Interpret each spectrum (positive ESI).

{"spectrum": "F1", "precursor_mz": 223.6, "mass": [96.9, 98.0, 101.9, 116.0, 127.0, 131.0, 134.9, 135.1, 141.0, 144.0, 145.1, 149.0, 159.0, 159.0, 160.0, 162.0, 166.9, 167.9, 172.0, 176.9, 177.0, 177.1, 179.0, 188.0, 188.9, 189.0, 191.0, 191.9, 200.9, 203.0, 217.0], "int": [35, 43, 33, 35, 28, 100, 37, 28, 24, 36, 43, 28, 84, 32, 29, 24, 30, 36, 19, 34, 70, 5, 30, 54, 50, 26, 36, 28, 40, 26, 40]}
Likely inorganic or metal-containing ion. Retention time: 7.6 min.

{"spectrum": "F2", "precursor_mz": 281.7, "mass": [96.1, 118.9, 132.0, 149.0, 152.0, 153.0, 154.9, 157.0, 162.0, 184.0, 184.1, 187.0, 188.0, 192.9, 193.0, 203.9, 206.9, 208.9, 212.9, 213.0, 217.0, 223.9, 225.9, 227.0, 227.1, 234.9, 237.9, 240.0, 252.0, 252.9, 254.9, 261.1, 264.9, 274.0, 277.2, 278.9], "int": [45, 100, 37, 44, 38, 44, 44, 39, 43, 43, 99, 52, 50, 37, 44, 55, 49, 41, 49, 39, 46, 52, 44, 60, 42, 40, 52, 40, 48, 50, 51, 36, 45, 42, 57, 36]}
Likely inorganic or metal-containing ion. Retention time: 6.9 min.

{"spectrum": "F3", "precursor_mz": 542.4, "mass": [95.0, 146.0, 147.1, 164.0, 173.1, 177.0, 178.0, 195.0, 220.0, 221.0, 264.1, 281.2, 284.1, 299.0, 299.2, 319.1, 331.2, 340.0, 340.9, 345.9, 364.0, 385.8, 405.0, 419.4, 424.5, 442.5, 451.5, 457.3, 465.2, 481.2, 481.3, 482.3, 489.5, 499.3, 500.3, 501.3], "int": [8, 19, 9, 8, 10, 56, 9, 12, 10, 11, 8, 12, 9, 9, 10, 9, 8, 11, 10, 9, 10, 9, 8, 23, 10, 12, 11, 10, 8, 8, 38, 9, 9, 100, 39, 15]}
Ion formula probably C27H54NNaO6P+. Another ion of the same compound would help confirm this. Retention time: 7.7 min.

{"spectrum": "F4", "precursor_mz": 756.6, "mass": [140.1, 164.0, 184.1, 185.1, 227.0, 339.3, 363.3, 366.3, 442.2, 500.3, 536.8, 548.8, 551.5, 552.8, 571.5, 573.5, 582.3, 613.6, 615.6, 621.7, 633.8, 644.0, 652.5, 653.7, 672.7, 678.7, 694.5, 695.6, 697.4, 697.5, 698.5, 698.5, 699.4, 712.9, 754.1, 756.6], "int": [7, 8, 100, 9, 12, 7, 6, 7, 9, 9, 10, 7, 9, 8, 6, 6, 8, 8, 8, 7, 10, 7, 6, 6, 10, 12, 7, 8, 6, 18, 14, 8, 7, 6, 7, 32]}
Likely the lipid PC 34:3 (C42H78NO8P, [M+H]+). Retention time: 7.4 min.

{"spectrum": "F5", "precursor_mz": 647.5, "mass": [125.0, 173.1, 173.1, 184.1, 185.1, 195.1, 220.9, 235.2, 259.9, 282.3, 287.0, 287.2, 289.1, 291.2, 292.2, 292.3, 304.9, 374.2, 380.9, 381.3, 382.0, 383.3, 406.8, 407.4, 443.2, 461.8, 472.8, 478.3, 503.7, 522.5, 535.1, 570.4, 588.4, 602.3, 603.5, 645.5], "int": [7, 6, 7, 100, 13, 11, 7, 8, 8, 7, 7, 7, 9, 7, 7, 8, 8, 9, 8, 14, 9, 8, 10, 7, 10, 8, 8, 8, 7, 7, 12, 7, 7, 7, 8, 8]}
A weak lead: SM 30:1;O2, C35H71N2O6P, [M+H]+. Retention time: 8.2 min.

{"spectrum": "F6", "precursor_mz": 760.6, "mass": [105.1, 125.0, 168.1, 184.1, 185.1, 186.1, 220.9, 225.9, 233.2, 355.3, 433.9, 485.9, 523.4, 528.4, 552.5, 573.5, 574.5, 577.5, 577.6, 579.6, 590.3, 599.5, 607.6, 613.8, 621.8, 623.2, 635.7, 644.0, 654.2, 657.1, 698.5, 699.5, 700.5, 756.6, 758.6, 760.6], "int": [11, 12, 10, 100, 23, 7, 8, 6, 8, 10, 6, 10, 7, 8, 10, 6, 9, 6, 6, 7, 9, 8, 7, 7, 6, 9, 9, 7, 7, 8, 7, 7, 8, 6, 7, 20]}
Likely the lipid PC 34:1 (C42H82NO8P, [M+H]+). Retention time: 7.2 min.

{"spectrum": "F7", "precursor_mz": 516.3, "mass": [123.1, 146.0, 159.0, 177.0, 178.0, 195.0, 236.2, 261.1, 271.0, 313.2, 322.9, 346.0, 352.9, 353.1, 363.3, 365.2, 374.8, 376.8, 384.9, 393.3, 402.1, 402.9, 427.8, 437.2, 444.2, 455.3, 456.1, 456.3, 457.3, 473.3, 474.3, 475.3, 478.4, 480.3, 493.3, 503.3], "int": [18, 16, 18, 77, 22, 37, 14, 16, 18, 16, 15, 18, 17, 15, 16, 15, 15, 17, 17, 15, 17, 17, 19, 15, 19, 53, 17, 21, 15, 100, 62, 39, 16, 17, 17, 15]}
Composition C25H52NNaO6P+; not identified further. Another ion of the same compound would help confirm this. Retention time: 7.6 min.

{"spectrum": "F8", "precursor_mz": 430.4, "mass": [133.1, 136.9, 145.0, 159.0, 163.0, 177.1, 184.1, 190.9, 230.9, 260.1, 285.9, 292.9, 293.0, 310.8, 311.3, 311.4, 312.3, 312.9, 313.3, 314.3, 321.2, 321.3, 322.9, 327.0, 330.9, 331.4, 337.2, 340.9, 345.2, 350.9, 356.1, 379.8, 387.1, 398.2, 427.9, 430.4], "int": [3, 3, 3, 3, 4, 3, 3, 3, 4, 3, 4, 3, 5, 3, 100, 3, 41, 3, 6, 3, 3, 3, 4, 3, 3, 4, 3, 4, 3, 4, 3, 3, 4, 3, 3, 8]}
[M]+ of C25H52NO4; a weak lead is bis(2-hydroxyethyl)-methyl-(2-octadecanoyloxyethyl)azanium, CCCCCCCCCCCCCCCCCC(=O)OCC[N+](C)(CCO)CCO or something close to it. Retention time: 7.0 min.
Candidates, with the chance of each: bis(2-hydroxyethyl)-methyl-(2-octadecanoyloxyethyl)azanium, CCCCCCCCCCCCCCCCCC(=O)OCC[N+](C)(CCO)CCO as [M]+ (55%); 2-(2-prop-2-enoxyethoxy)ethyl octadecanoate, C=CCOCCOCCOC(=O)CCCCCCCCCCCCCCCCC as [M+NH4]+ (4%); 2-[2-[2-(methylamino)ethoxy]ethoxy]ethyl octadecanoate, CCCCCCCCCCCCCCCCCC(=O)OCCOCCOCCNC as [M+H]+ (3%); not listed (38%)

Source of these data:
Organism: Homo sapiens
Acquired on: maXis
Sample: method: Bruker maXis qTOF, positive mode, LC-MS/MS; extract: ethyl acetate then methanol; material: sputum; clinical group: cystic fibrosis
Project: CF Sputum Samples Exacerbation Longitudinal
